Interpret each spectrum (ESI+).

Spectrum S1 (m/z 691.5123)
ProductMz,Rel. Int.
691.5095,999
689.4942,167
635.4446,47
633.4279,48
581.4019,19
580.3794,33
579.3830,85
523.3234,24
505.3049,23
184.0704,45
Precursor loses C4H8 to 635.4446. Ranked ion formulas (unconfirmed): C39H72NaO8+, score 0.16. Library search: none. Observed at 10.4 min.

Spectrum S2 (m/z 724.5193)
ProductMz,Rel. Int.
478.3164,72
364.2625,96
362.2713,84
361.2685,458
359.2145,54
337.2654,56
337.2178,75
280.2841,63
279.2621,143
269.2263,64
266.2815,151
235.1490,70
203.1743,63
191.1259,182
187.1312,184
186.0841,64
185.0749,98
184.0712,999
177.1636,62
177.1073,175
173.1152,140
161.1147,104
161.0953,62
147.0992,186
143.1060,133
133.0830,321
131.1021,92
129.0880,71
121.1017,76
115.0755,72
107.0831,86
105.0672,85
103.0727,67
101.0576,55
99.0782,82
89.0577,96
Likely formula C41H74NO7P ([M+H]+, ion C41H75NO7P+). Class: Glycerophospholipids. This scan alone may not settle the call. Observed at 7.3 min.

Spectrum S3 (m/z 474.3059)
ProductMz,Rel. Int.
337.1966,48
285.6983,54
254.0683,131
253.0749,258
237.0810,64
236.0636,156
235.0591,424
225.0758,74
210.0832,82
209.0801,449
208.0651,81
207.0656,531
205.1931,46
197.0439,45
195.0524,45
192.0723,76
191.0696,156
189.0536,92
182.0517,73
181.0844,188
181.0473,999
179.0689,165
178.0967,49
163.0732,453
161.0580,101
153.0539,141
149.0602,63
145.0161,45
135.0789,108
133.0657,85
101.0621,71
The ion is C24H44NO8+. This scan alone may not settle the call. Observed at 7.0 min.

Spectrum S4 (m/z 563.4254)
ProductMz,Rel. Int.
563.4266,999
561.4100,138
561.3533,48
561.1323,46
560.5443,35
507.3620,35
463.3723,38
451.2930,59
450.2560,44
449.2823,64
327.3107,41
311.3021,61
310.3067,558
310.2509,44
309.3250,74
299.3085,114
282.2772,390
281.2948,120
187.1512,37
Ranked ion formulas (unconfirmed): C29H59N2O8+, score 0.10. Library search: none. Observed at 9.9 min.

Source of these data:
Sample origin: Homo sapiens
Acquired on: maXis
Material: plasma
Data set: S aureus infection biomarkers
